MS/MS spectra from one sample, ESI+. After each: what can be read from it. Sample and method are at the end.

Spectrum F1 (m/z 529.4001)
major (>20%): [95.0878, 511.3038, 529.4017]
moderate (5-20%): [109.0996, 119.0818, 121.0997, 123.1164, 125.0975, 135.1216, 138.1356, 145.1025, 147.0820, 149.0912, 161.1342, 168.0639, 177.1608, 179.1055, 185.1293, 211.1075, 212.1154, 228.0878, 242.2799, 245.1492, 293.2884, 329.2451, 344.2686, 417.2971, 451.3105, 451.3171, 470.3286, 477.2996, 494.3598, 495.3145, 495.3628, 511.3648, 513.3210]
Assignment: Neutral losses: C3H9N to 470.3286. Fragments with one fitting formula: 145.1025 C11H13+, 125.0975 C8H13O+, 119.0818 C4H11N2O2+. Observed at 7.3 min.

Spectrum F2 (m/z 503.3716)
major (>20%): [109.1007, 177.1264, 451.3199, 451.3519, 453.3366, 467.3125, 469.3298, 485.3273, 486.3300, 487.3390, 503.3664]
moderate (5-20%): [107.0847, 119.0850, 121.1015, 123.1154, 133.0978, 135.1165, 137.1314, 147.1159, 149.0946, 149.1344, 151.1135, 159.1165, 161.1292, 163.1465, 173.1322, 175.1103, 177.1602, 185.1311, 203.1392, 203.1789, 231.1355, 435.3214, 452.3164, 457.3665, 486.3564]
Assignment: Best ion formula, uncertain: C31H51O5+. Another ion of the same compound would help confirm this. Observed at 7.3 min.

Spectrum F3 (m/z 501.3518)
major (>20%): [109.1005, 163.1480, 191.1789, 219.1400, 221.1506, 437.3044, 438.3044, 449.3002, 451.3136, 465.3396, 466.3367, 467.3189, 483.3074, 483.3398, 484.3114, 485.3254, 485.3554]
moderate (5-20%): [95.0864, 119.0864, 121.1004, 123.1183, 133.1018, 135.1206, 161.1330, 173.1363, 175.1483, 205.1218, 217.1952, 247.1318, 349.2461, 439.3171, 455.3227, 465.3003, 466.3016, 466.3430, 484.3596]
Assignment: Neutral losses: H2O to 483.3398. Fragments with one fitting formula: 119.0864 C9H11+, 95.0864 C7H11+. Observed at 7.4 min.

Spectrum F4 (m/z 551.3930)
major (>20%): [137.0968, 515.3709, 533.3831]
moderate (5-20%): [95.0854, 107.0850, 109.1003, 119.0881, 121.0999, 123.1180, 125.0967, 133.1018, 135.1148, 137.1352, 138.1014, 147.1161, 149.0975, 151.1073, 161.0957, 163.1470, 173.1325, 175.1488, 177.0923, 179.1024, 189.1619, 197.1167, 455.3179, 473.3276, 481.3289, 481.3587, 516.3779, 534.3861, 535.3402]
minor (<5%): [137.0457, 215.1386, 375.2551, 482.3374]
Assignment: Neutral losses: H2O to 533.3831, 2 H2O to 515.3709. Tentative formulas, best first: C30H56NaO7+ (score 0.80, explains 82%). Top candidate: [M+Na]+ of C30H56O7. Under C30H56NaO7+: assigned ions: 533.3831 C30H54NaO6+, 177.0923 C11H13O2+, 173.1325 C13H17+, 161.0957 C11H13O+, 149.0975 C10H13O+, 137.0968 C9H13O+, 137.0457 C4H9O5+, 125.0967 C8H13O+, 107.0850 C8H11+, 95.0854 C7H11+. Observed at 7.4 min.

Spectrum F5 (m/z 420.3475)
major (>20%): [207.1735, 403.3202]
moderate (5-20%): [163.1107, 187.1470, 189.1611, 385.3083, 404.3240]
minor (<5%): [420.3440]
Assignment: Neutral losses: NH3 to 403.3202. Tentative formulas, best first: C26H46NO3+ (score 0.64, explains 35%). Observed at 7.4 min.

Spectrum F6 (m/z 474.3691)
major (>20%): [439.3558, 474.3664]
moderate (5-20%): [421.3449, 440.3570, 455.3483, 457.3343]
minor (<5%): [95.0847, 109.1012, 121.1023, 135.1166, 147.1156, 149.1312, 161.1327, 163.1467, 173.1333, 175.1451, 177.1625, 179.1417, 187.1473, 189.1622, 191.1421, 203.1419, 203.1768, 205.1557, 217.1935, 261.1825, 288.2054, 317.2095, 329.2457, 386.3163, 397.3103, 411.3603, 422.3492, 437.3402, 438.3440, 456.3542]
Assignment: Best ion formula, uncertain: C30H49O4+. The selected precursor is its M+1 isotope peak. Observed at 7.5 min.

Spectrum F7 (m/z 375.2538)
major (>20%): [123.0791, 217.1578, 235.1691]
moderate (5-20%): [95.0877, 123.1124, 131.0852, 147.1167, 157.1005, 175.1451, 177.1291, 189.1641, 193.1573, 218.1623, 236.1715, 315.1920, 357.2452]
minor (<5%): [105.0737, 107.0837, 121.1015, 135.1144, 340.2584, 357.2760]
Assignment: Composition C23H35O4+; not identified further. Observed at 7.5 min.

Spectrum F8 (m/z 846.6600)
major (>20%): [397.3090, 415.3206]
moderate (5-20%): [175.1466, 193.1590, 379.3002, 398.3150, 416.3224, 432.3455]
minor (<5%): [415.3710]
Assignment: Likely formula C27H42O3 ([2M+NH4]+, ion C54H88NO6+). Another ion of the same compound would help confirm this. Confidence 0.87. Observed at 7.5 min.
Peaks: 193.1590 C13H21O+; 379.3002 C27H39O+; 397.3090 C27H41O2+; 415.3206 C27H43O3+

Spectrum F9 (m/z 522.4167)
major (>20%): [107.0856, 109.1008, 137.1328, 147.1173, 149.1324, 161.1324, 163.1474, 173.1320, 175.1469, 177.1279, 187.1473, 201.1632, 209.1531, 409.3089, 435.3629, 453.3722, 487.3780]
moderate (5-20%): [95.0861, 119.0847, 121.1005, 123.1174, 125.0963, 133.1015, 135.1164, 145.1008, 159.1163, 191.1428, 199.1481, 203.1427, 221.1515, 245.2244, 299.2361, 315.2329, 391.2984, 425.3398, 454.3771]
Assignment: Best ion formula, uncertain: C31H56NO5+. Confidence 0.57. Observed at 7.6 min.
Peaks: 95.0861 C7H11+; 107.0856 C8H11+; 109.1008 C8H13+; 125.0963 C8H13O+; 137.1328 C10H17+; 145.1008 C11H13+; 173.1320 C13H17+; 177.1279 C12H17O+; 191.1428 C13H19O+; 199.1481 C15H19+; 201.1632 C15H21+; 203.1427 C14H19O+; 209.1531 C13H21O2+; 391.2984 C28H39O+; 409.3089 C28H41O2+; 487.3780 C31H51O4+ (loss of H2O + NH3)

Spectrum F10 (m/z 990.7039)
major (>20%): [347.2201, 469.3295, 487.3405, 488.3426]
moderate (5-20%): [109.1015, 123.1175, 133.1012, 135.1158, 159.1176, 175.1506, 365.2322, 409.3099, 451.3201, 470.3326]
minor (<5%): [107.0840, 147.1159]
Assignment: Fragments with one fitting formula: 109.1015 C8H13+. Observed at 7.6 min.

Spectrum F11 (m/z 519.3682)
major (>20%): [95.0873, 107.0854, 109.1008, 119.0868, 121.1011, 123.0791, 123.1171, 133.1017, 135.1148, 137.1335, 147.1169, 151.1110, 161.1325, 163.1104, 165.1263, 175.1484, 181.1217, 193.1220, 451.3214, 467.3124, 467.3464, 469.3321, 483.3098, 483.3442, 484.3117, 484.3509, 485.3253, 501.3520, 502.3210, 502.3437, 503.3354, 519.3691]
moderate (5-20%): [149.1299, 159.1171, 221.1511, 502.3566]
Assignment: Neutral losses: NH3 to 502.3437. Fragments with one fitting formula: 137.1335 C10H17+, 119.0868 C9H11+, 107.0854 C8H11+. Observed at 7.6 min.

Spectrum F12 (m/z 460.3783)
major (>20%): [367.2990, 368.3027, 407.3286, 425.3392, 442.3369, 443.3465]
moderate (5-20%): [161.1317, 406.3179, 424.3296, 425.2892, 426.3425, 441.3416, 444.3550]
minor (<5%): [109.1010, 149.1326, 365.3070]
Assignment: Likely formula C29H46O3 ([M+NH4]+, ion C29H50NO3+). Observed at 7.6 min.

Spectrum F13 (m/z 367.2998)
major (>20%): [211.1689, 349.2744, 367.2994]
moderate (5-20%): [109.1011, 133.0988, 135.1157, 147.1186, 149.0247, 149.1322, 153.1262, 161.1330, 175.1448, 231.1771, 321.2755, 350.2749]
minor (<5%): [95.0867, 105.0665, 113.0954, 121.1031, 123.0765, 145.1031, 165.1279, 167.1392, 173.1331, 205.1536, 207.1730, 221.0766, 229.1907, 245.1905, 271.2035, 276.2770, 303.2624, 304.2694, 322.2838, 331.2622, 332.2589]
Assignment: Fragments with one fitting formula: 173.1331 C13H17+, 109.1011 C8H13+, 95.0867 C7H11+. Observed at 7.6 min.

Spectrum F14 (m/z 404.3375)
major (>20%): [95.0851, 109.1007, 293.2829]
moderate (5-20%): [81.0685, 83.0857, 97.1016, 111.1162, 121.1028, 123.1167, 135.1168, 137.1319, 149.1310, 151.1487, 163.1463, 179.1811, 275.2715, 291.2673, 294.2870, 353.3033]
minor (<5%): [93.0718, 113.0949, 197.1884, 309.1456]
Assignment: Fragments with one fitting formula: 151.1487 C11H19+, 97.1016 C7H13+, 83.0857 C6H11+. Observed at 7.6 min.

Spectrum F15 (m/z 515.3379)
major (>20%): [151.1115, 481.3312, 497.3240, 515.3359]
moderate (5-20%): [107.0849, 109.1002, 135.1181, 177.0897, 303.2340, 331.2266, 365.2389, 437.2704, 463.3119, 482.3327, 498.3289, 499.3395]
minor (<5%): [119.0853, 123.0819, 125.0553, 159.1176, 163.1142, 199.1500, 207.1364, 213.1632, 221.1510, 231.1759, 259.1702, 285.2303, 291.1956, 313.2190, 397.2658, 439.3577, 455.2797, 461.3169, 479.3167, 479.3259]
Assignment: Fragments with one fitting formula: 123.0819 C8H11O+, 119.0853 C9H11+. Tentative formulas, best first: C29H48NaO6+ (score 0.32, explains 79%). Observed at 7.6 min.

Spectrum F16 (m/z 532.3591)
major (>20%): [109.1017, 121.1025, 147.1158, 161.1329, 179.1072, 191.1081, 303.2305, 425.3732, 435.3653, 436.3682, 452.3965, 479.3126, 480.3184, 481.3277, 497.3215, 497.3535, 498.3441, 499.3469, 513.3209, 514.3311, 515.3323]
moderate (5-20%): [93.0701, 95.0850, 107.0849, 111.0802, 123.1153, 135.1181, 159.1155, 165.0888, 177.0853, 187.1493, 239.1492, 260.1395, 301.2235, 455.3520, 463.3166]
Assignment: Neutral losses: NH3 to 515.3323, H2O + NH3 to 497.3215. Fragments with one fitting formula: 109.1017 C8H13+, 93.0701 C7H9+. Observed at 7.6 min.

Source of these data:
Source given for the study: eudicotyledons
Acquired on: Maxis II q-TOF
Preparation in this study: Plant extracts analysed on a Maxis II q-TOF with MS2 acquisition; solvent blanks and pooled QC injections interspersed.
Project: Various plant parts
